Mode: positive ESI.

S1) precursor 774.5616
Dominant, > 50 %	774.5610 [C42H81NO9P+ (precursor)]
Intermediate, 15–50 %	756.5525 [C42H79NO8P+]; 184.0723 [C5H15NO4P+]
Minor, ≤ 15 %	185.0755
-> Likely the lipid PC 34:2;O (C42H80NO9P, [M+H]+). Estimated probability 0.75. RT 269 s.

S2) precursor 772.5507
Dominant, > 50 %	772.5474 [C42H79NO9P+ (precursor)]
Intermediate, 15–50 %	184.0718 [C5H15NO4P+]
Minor, ≤ 15 %	512.4455 [C34H58NO2+]; 416.1868; 754.5459; 696.5112 [C36H75NO9P+]; 417.1923; 713.4233; 770.0609; 435.4083; 475.2610; 589.4872; 636.4487
-> Likely the lipid PC 34:3;O (C42H78NO9P, [M+H]+). Estimated probability 0.83. RT 272 s.

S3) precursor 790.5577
Dominant, > 50 %	790.5559 [C42H81NO10P+ (precursor)]
Intermediate, 15–50 %	184.0716 [C5H15NO4P+]; 772.5474 [C42H79NO9P+]; 756.5504
Minor, ≤ 15 %	754.5367 [C42H77NO8P+]; 702.4721 [C37H69NO9P+]
-> Tentative composition C42H81NO10P+. Estimated probability 0.69. RT 267 s.

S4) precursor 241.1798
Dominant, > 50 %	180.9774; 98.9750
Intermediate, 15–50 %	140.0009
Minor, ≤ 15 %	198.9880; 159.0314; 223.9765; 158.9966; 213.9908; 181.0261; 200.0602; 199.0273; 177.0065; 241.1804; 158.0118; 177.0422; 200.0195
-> Tentative composition C14H25O3+. This ion alone may not settle the call. Much of the strong signal is not assigned to this ion. RT 255 s.

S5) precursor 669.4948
Dominant, > 50 %	669.4946 [C35H71N2NaO6P+ (precursor)]
Intermediate, 15–50 %	610.4206 [C32H62NNaO6P+]; 486.4276
Minor, ≤ 15 %	146.9805
-> Tentatively the lipid SM 30:1;O2 (C35H71N2O6P, [M+Na]+). Estimated probability 0.54. RT 264 s.

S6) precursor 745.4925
Dominant, > 50 %	219.1732 [C15H23O+]; 745.4885 [C44H65N4O6+ (precursor)]
Minor, ≤ 15 %	728.4626 [C44H62N3O6+]; 163.1099
-> Tentatively CC(C)(C)c1cc(Cn2c(=O)n(Cc3cc(C(C)(C)C)c(O)c(C(C)(C)C)c3)c(=O)n(Cc3cc(C(C)(C)C)c(O)c(C(C)(C)C)c3)c2=O)ccc1O (C44H61N3O6, [M+NH4]+). Class: Benzene and substituted derivatives. Estimated probability 0.67. RT 256 s.
Possible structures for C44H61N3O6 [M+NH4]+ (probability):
CC(C)(C)c1cc(Cn2c(=O)n(Cc3cc(C(C)(C)C)c(O)c(C(C)(C)C)c3)c(=O)n(Cc3cc(C(C)(C)C)c(O)c(C(C)(C)C)c3)c2=O)ccc1O (0.67)
other (0.33)

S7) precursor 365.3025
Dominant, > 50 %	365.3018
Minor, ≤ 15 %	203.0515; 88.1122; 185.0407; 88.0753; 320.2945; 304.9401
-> Fragments with one fitting formula: 88.1122 C5H14N+, 88.0753 C4H10NO+. RT 254 s.

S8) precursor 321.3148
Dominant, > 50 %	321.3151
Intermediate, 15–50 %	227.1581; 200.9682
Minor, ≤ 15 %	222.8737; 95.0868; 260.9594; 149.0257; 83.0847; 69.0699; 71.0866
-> Tentative composition C22H41O+. This scan alone may not settle the call. RT 275 s.

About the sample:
Sample origin: Homo sapiens
Preparation in this study: Serum lipid extraction.
Material: serum
Clinical group: benign multiple sclerosis
Method: LC-QTOF positive mode
Title: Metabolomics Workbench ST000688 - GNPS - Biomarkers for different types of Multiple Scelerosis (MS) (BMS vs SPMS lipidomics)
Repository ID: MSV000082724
